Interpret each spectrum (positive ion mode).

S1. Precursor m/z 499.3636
57.0703 23 C4H9+
71.0857 24 C5H11+
81.0700 36 C6H9+
95.0854 48 C7H11+
123.0803 100 C8H11O+
141.0910 22 C8H13O2+
187.0962 26 C9H15O4+
243.1227 23 C12H19O5+
313.2737 47 C19H37O3+
481.3514 24 C28H49O6+ (loss of H2O)
ID: Best ion formula, uncertain: C28H51O7+. Retention 8.5 min.

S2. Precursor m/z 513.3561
95.0855 40 C7H11+
109.1011 23 C8H13+
121.1011 25 C9H13+
135.1166 23 C10H15+
177.1271 22 C12H17O+
185.1322 41 C14H17+
187.1482 22 C14H19+
191.1792 100 C14H23+
203.1432 43 C14H19O+
203.1796 27 C15H23+
ID: C30H50NaO5+; most likely C30H50O5 as [M+Na]+. No structure assigned. This scan alone may not settle the call. Retention 8.3 min.

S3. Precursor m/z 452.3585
57.0703 55 C4H9+
71.0858 64 C5H11+
85.1012 46 C6H13+
89.0597 100 C4H9O2+
103.0389 13 C4H7O3+
103.0752 7 C5H11O2+
133.0858 69 C6H13O3+
177.1119 12 C8H17O4+
239.1487 39 C10H23O6+
435.3678 27
ID: Best ion formula, uncertain: C23H50NO7+. Retention 7.4 min.
Candidates for C23H46O7 [M+NH4]+, with the chance of each: CCCCCCCCCCCCCOC(=O)COCCOCCOCCOCCO 0.10; CCCCCCCCCCCCCOCCOCCOCCOCCOCC(=O)O 0.06; C=CCCCCCCCCCOCCOCCOCCOCCOCCOCCO 0.04; not listed 0.80

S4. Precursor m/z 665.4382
83.0856 8 C6H11+
93.0699 7 C7H9+
95.0854 11 C7H11+
97.1011 7 C7H13+
211.0942 13
449.0817 6
477.3346 13 C25H50O6P+
568.1299 6
593.9340 6
665.4366 100 C34H66O10P+ precursor
ID: Best ion formula, uncertain: C34H66O10P+. Retention 7.8 min.

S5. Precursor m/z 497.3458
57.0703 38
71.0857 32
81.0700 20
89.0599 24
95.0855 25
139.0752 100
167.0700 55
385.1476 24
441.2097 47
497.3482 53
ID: Low-mass fragments fit 139.0752 C8H11O2+, 95.0855 C7H11+, 89.0599 C4H9O2+, 81.0700 C6H9+, 71.0857 C5H11+, 57.0703 C4H9+. Often a marker: 89.0599 (polyethylene glycol unit); isomers are possible. Retention 8.0 min.

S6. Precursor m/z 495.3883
57.0704 50 C4H9+
69.0702 5 C5H9+
71.0858 42 C5H11+
85.1012 32 C6H13+
89.0597 100 C4H9O2+
97.1012 7 C7H13+
99.1167 5 C7H15+
111.1167 5 C8H15+
133.0858 47 C6H13O3+
177.1120 9 C8H17O4+
ID: [M+H]+ of C26H54O8; a weak lead is Dodecylheptaglycol, CCCCCCCCCCCCOCCOCCOCCOCCOCCOCCOCCO or something close to it. Retention 6.7 min.
Candidates for C26H54O8 [M+H]+, with the chance of each: Dodecylheptaglycol, CCCCCCCCCCCCOCCOCCOCCOCCOCCOCCOCCO 0.51; not listed 0.49

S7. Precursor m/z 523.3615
57.0704 10 C4H9+
67.0545 12 C5H7+
81.0700 21 C6H9+
95.0854 21 C7H11+
97.1010 12 C7H13+
107.0854 10 C8H11+
109.1013 14 C8H13+
125.0959 18 C8H13O+
227.1280 11 C12H19O4+
523.3593 100 C28H52NaO7+ precursor
ID: Best ion formula, uncertain: C28H52NaO7+. This ion alone may not settle the call. Retention 7.8 min.

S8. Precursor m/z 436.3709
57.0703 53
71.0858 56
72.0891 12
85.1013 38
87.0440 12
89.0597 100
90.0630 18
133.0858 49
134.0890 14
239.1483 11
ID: C24H51O6+; most likely C24H50O6 as [M+H]+. No structure assigned. The selected precursor is its M+1 isotope peak. Retention 7.5 min.

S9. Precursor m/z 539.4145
57.0704 44 C4H9+
69.0701 6 C5H9+
71.0858 39 C5H11+
73.0651 5 C4H9O+
85.1012 30 C6H13+
89.0597 100 C4H9O2+
97.1011 6 C7H13+
99.1166 6 C7H15+
133.0858 50 C6H13O3+
177.1121 13 C8H17O4+
ID: [M+H]+ of C28H58O9; probably Octaethylene glycol monododecyl ether, CCCCCCCCCCCCOCCOCCOCCOCCOCCOCCOCCOCCO or a near isomer. Retention 6.7 min.
Candidates for C28H58O9 [M+H]+, with the chance of each: Octaethylene glycol monododecyl ether, CCCCCCCCCCCCOCCOCCOCCOCCOCCOCCOCCOCCO 0.71; not listed 0.29

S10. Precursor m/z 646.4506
83.0856 44 C6H11+
97.1012 34 C7H13+
125.0957 33 C8H13O+
143.0702 54 C7H11O3+
199.0961 44 C10H15O4+
213.1121 89 C11H17O4+
227.1277 100 C12H19O4+
355.1744 33 C18H27O7+
373.1849 53 C18H29O8+
483.3665 39 C28H51O6+
ID: Best ion formula, uncertain: C34H64NO10+. Retention 8.5 min.

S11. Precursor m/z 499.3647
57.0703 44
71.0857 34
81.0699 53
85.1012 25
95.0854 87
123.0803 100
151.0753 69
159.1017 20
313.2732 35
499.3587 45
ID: Low-mass fragments fit 159.1017 C8H15O3+, 151.0753 C9H11O2+, 123.0803 C8H11O+, 95.0854 C7H11+, 85.1012 C6H13+, 81.0699 C6H9+, 71.0857 C5H11+, 57.0703 C4H9+. Retention 7.9 min.

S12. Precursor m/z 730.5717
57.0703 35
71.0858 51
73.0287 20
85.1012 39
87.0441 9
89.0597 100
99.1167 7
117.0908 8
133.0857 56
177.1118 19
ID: Low-mass fragments fit 133.0857 C6H13O3+, 117.0908 C6H13O2+, 99.1167 C7H15+, 89.0597 C4H9O2+, 87.0441 C4H7O2+, 85.1012 C6H13+, 73.0287 C3H5O2+, 71.0858 C5H11+, 57.0703 C4H9+. Often a marker: 133.0857 (polyethylene glycol unit), 89.0597 (polyethylene glycol unit); isomers are possible. Retention 7.5 min.

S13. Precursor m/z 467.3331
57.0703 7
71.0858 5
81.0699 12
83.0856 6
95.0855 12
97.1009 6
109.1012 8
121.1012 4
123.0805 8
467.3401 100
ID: Low-mass fragments fit 123.0805 C8H11O+, 121.1012 C9H13+, 109.1012 C8H13+, 97.1009 C7H13+, 95.0855 C7H11+, 83.0856 C6H11+, 81.0699 C6H9+, 71.0858 C5H11+, 57.0703 C4H9+. Retention 8.2 min.

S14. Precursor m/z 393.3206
57.0703 46 C4H9+
71.0858 33 C5H11+
81.0698 6 C6H9+
85.1012 40 C6H13+
89.0597 100
97.1008 7 C7H13+
99.1168 6 C7H15+
133.0858 49
177.1120 7
239.1489 11 C10H23O6+
ID: [M+H]+ of C21H44O6; a weak lead is 2-[2-[2-[2-(2-undecoxyethoxy)ethoxy]ethoxy]ethoxy]ethanol, CCCCCCCCCCCOCCOCCOCCOCCOCCO or something close to it. Retention 6.5 min.
Candidates for C21H44O6 [M+H]+, with the chance of each: 2-[2-[2-[2-(2-undecoxyethoxy)ethoxy]ethoxy]ethoxy]ethanol, CCCCCCCCCCCOCCOCCOCCOCCOCCO 0.69; not listed 0.31

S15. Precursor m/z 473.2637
113.0233 10 C5H5O3+
139.0024 11
157.0130 9
179.0675 12 C8H12NaO3+
185.0078 9
213.0026 9
259.0341 14 C8H13NaO6P+
315.0964 8 C12H21NaO6P+
417.2002 11 C18H35NaO7P+ (loss of C4H8)
473.2632 100 C22H43NaO7P+ precursor
ID: C22H43NaO7P+; most likely C22H43O7P as [M+Na]+. No structure assigned. Retention 7.9 min.

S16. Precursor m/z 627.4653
57.0703 49 C4H9+
71.0857 38 C5H11+
73.0650 6 C4H9O+
85.1012 32 C6H13+
87.0440 10 C4H7O2+
89.0597 100 C4H9O2+
97.1009 6 C7H13+
117.0910 7 C6H13O2+
133.0857 45 C6H13O3+
177.1120 9 C8H17O4+
ID: [M+H]+ of C32H66O11; a weak lead is CCCCCCCCCCCCOCCOCCOCCOCCOCCOCCOCCOCCOCCOCCO or something close to it. Class: Organooxygen compounds. Retention 6.7 min.
Candidates for C32H66O11 [M+H]+, with the chance of each: CCCCCCCCCCCCOCCOCCOCCOCCOCCOCCOCCOCCOCCOCCO 0.51; CC(C)CC(C)CC(CC(C)C)OCCOCCOCCOCCOCCOCCOCCOCCOCCOCCO 0.05; not listed 0.44

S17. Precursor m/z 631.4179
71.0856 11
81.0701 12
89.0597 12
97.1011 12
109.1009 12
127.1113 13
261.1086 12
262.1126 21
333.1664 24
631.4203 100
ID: Low-mass fragments fit 127.1113 C8H15O+, 109.1009 C8H13+, 97.1011 C7H13+, 89.0597 C4H9O2+, 81.0701 C6H9+, 71.0856 C5H11+. Often a marker: 89.0597 (polyethylene glycol unit); isomers are possible. Retention 7.6 min.

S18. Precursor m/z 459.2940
69.0702 11 C5H9+
71.0860 12 C5H11+
81.0336 11 C5H5O+
81.0699 18 C6H9+
95.0854 15 C7H11+
107.0857 17 C8H11+
119.0857 11 C9H11+
127.0392 41 C6H7O3+
199.0233 100 C8H7O6+
217.0334 21 C8H9O7+
ID: C24H43O8+; most likely C24H42O8 as [M+H]+. No structure assigned. Class: Carboxylic acids and derivatives. Retention 8.1 min.
Candidates for C24H42O8 [M+H]+, with the chance of each: tetrabutyl butane-1,2,3,4-tetracarboxylate, CCCCOC(=O)CC(C(=O)OCCCC)C(CC(=O)OCCCC)C(=O)OCCCC 0.05; tetrakis(2-methylpropyl) butane-1,2,3,4-tetracarboxylate, CC(C)COC(=O)CC(C(=O)OCC(C)C)C(CC(=O)OCC(C)C)C(=O)OCC(C)C 0.05; not listed 0.90

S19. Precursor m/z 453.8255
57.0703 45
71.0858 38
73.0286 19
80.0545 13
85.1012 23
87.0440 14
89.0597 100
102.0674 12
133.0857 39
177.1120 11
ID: Low-mass fragments fit 133.0857 C6H13O3+, 89.0597 C4H9O2+, 87.0440 C4H7O2+, 85.1012 C6H13+, 73.0286 C3H5O2+, 71.0858 C5H11+, 57.0703 C4H9+. Often a marker: 133.0857 (polyethylene glycol unit), 89.0597 (polyethylene glycol unit); isomers are possible. Retention 6.9 min.

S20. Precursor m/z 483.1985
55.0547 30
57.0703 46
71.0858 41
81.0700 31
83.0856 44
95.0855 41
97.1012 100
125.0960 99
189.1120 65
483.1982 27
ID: Low-mass fragments fit 125.0960 C8H13O+, 97.1012 C7H13+, 95.0855 C7H11+, 83.0856 C6H11+, 81.0700 C6H9+, 71.0858 C5H11+, 57.0703 C4H9+. Formula candidates: C20H36O11P+ 0.38; C25H32NaO8+ 0.11. Retention 6.5 min.

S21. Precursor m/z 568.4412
57.0703 10 C4H9+
69.0701 26 C5H9+
83.0856 13 C6H11+
89.0597 100 C4H9O2+
97.1011 26 C7H13+
111.1167 35 C8H15+
125.1324 24 C9H17+
133.0858 65 C6H13O3+
177.1120 20 C8H17O4+
371.2271 10 C16H35O9+
ID: Best ion formula, uncertain: C29H62NO9+. Retention 6.8 min.

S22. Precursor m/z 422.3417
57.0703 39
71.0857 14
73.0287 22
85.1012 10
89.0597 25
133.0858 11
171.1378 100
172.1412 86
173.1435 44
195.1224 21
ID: Low-mass fragments fit 171.1378 C10H19O2+, 133.0858 C6H13O3+, 89.0597 C4H9O2+, 85.1012 C6H13+, 73.0287 C3H5O2+, 71.0857 C5H11+, 57.0703 C4H9+. Often a marker: 89.0597 (polyethylene glycol unit); isomers are possible. Retention 8.0 min.

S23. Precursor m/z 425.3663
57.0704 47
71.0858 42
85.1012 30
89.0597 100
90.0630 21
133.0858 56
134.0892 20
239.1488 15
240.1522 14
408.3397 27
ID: [M+NH4]+ of C22H46O6; probably Laureth-5, CCCCCCCCCCCCOCCOCCOCCOCCOCCO or a near isomer. The selected precursor is its M+1 isotope peak. Retention 6.8 min.

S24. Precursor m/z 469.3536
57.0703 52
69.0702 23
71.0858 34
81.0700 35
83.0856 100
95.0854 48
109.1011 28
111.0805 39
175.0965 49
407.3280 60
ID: Low-mass fragments fit 111.0805 C7H11O+, 109.1011 C8H13+, 95.0854 C7H11+, 83.0856 C6H11+, 81.0700 C6H9+, 71.0858 C5H11+, 69.0702 C5H9+, 57.0703 C4H9+. Formula candidates: C28H45N4O2+ 0.11. Retention 8.4 min.

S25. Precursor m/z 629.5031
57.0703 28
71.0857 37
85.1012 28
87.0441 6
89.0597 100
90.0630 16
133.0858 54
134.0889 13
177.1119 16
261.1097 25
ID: C32H70NO10+; most likely C32H66O10 as [M+NH4]+. No structure assigned. Class: Organooxygen compounds. The selected precursor is its M+1 isotope peak. Retention 7.6 min.

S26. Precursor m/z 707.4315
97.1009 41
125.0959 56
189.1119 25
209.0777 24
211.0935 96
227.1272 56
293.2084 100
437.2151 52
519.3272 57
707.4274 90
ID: Low-mass fragments fit 125.0959 C8H13O+, 97.1009 C7H13+. Retention 7.6 min.

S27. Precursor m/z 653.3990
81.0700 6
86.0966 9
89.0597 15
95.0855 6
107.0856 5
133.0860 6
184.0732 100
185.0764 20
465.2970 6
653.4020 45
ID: Low-mass fragments fit 133.0860 C6H13O3+, 95.0855 C7H11+, 89.0597 C4H9O2+, 86.0966 C5H12N+, 81.0700 C6H9+. Often a marker: 89.0597 (polyethylene glycol unit); isomers are possible. Retention 6.8 min.

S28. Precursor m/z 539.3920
57.0704 4 C4H9+
71.0857 7 C5H11+
81.0699 5 C6H9+
83.0857 5 C6H11+
95.0854 8 C7H11+
109.1010 4 C8H13+
163.1108 6 C11H15O+
283.2623 16 C18H35O2+
284.2657 20
539.3922 100 C31H55O7+ precursor
ID: Best ion formula, uncertain: C31H55O7+. This scan alone may not settle the call. Retention 8.3 min.

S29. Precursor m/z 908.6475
57.0703 37 C4H9+
71.0858 33 C5H11+
73.0650 11 C4H9O+
85.1012 19 C6H13+
87.0439 21 C4H7O2+
89.0597 100 C4H9O2+
97.1010 4
117.0909 13 C6H13O2+
133.0857 46 C6H13O3+
177.1116 15 C8H17O4+
ID: [M+NH4]+ of C44H90O17; a weak lead is CCCCCCCCCCCCOCCOCCOCCOCCOCCOCCOCCOCCOCCOCCOCCOCCOCCOCCOCCOCCO or something close to it. Retention 6.6 min.
Candidates for C44H90O17 [M+NH4]+, with the chance of each: CCCCCCCCCCCCOCCOCCOCCOCCOCCOCCOCCOCCOCCOCCOCCOCCOCCOCCOCCOCCO 0.25; not listed 0.75

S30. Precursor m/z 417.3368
57.0704 48 C4H9+
69.0701 60 C5H9+
71.0857 47 C5H11+
81.0700 33 C6H9+
95.0855 31 C7H11+
97.0648 84 C6H9O+
125.0595 100 C7H9O2+
126.0632 43
143.0703 73 C7H11O3+
399.3262 43 C27H43O2+ (loss of H2O)
ID: Best ion formula, uncertain: C27H45O3+. This scan alone may not settle the call. Retention 8.4 min.

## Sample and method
Source given for the study: environmental samples
Instrument: Q Exactive
Study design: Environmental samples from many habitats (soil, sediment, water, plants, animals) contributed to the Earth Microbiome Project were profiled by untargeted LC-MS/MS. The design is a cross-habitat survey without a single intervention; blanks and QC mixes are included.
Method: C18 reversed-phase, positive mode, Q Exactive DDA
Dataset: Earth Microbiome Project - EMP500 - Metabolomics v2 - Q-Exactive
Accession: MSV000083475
